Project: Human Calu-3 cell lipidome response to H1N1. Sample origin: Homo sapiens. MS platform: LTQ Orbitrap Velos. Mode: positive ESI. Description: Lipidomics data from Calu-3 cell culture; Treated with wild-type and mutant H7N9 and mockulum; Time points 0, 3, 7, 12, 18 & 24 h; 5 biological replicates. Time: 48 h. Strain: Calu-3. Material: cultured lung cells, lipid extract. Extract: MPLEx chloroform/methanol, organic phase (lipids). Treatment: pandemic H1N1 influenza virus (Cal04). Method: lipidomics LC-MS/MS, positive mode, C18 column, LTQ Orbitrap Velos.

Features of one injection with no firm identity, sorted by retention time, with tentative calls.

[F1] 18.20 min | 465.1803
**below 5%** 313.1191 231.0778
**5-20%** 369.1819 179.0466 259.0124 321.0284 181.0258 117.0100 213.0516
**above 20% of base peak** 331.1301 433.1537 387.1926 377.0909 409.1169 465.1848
Ranked ion formulas (unconfirmed): C20H35O8P2+ 0.59. The first would be C20H34O8P2 as [M+H]+. Losses from the precursor: CH4O to 433.1537, C4H8 to 409.1169.

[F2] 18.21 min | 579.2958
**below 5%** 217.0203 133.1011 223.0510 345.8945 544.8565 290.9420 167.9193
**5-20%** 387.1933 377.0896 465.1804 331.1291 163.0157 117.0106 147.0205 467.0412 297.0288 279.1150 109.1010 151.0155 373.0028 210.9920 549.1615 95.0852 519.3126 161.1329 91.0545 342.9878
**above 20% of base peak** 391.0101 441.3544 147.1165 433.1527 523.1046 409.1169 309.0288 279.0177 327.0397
Ion formula probably C32H44NaO8+. Another ion of the same compound would help confirm this. Some main peaks are unassigned, so the spectrum may be mixed.

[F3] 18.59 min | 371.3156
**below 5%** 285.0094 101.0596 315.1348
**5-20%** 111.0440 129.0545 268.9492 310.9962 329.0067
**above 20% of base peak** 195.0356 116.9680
Fragments: 129.0545 C6H9O3+, 111.0440 C6H7O2+, 101.0596 C5H9O2+. Ion formula C22H43O4+; adduct and structure open. Some main peaks are unassigned, so the spectrum may be mixed.

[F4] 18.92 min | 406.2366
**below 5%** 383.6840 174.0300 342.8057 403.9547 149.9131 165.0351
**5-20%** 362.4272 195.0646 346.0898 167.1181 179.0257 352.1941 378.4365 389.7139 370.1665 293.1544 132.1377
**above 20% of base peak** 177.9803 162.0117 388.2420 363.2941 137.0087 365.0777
By mass alone: 167.1181 C9H15N2O+, 132.1377 C7H18NO+.

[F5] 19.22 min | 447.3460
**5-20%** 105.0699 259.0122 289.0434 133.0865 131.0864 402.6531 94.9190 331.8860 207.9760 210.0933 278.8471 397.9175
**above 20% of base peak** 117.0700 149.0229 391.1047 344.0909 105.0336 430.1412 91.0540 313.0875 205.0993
Main product ions: 149.0229 C8H5O3+, 131.0864 C10H11+, 117.0700 C9H9+, 105.0699 C8H9+, 105.0336 C7H5O+, 91.0540 C7H7+. Ion formula probably C28H47O4+. Class: Benzene and substituted derivatives.

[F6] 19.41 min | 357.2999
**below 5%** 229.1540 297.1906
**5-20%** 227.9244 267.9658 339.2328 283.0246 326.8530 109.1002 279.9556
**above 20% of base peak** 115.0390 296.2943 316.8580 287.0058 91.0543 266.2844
Peaks explained: 115.0390 C5H7O3+, 109.1002 C8H13+, 91.0543 C7H7+. C21H41O4+; most likely C21H40O4 as [M+H]+. No structure assigned.

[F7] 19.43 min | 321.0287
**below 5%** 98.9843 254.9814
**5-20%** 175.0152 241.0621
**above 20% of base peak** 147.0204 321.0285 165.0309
Likely metal adduct ion.

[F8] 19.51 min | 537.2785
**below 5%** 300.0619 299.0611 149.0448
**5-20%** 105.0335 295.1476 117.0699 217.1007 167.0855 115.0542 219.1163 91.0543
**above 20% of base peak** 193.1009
By mass alone: 117.0699 C9H9+, 115.0542 C9H7+, 91.0543 C7H7+.

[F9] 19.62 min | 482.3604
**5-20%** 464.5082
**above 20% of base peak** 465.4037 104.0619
Ion formula C24H53NO6P+; adduct and structure open. A better scan would help confirm this.

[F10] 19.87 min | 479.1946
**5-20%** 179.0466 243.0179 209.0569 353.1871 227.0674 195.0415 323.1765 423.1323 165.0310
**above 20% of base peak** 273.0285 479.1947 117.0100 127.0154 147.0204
C21H37O8P2+; most likely C21H36O8P2 as [M+H]+. No structure assigned.
Structure candidates for C21H36O8P2 [M+H]+, most likely first: COP(=O)(OC)OCC1(CO)COP(Oc2ccc(C(C)(C)C)cc2C(C)(C)C)OC1 (in silico) 13%; something else 87%

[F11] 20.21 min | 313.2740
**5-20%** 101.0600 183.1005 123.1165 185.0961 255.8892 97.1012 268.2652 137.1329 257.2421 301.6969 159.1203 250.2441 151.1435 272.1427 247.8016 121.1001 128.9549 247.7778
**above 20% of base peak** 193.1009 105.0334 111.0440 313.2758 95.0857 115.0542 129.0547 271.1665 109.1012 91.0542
Ion formula probably C19H37O3+. The call may need more than this one scan.

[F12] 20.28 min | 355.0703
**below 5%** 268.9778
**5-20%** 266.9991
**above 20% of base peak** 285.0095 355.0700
Likely siloxane background ion.

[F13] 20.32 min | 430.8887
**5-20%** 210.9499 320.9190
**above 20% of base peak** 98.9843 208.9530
Likely inorganic or metal-containing ion.

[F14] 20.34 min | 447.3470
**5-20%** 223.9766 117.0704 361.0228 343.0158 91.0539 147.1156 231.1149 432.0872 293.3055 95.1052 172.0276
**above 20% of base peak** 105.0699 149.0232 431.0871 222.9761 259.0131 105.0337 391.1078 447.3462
Peaks explained: 149.0232 C8H5O3+, 117.0704 C9H9+, 105.0699 C8H9+, 105.0337 C7H5O+, 91.0539 C7H7+. C28H47O4+; most likely C28H46O4 as [M+H]+. No structure assigned.

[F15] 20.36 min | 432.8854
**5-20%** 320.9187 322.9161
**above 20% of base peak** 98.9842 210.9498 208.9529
Likely inorganic or metal-containing ion.

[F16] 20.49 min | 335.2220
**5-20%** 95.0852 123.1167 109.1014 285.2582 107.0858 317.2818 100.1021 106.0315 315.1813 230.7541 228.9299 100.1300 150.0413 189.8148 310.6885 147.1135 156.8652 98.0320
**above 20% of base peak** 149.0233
Ion formula C20H31O4+; adduct and structure open. A better scan would help confirm this.
